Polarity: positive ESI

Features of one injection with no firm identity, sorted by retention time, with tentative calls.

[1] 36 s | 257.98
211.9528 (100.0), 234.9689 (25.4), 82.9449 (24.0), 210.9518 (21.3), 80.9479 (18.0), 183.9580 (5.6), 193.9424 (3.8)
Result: Likely inorganic or metal-containing ion.

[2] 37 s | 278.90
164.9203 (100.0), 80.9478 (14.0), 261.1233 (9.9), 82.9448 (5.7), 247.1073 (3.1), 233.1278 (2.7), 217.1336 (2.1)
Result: Likely inorganic or metal-containing ion. A better scan would help confirm this.

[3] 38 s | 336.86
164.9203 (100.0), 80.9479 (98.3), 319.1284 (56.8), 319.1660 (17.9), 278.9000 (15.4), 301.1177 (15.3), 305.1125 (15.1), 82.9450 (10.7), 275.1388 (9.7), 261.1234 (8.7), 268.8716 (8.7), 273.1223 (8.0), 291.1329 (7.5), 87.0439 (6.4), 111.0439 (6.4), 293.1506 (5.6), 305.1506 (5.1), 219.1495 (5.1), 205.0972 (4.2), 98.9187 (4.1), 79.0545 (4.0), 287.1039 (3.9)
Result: Likely inorganic or metal-containing ion.

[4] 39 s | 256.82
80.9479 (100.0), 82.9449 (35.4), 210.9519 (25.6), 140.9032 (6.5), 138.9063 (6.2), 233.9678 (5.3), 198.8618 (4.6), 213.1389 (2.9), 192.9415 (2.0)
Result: Likely inorganic or metal-containing ion.

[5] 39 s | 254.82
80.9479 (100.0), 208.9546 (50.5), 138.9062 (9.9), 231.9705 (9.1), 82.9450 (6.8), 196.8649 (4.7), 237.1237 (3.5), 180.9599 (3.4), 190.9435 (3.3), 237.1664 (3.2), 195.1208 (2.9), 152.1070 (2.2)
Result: Likely inorganic or metal-containing ion.

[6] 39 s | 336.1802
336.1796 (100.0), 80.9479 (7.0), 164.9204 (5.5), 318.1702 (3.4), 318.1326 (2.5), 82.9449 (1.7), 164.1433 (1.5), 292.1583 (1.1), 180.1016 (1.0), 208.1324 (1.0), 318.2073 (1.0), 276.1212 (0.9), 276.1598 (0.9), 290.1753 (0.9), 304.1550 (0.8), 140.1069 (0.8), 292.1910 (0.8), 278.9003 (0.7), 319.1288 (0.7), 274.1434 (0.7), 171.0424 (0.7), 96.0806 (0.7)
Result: Fragments with one fitting formula: 164.1433 C11H18N+, 96.0806 C6H10N+.

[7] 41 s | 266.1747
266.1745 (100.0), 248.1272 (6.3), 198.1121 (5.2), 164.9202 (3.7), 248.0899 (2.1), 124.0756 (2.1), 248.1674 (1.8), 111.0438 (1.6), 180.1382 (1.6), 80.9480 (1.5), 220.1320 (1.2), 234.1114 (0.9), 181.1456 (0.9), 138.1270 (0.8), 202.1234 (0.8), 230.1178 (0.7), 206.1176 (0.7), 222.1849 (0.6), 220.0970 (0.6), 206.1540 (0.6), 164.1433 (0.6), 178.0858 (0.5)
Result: Fragments with one fitting formula: 164.1433 C11H18N+, 138.1270 C9H16N+.

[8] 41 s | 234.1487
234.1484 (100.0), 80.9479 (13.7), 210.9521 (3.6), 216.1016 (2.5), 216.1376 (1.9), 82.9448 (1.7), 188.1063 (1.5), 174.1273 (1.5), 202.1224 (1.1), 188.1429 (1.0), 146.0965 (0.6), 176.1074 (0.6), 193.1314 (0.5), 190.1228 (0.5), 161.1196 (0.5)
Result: Fragments with one fitting formula: 174.1273 C12H16N+.
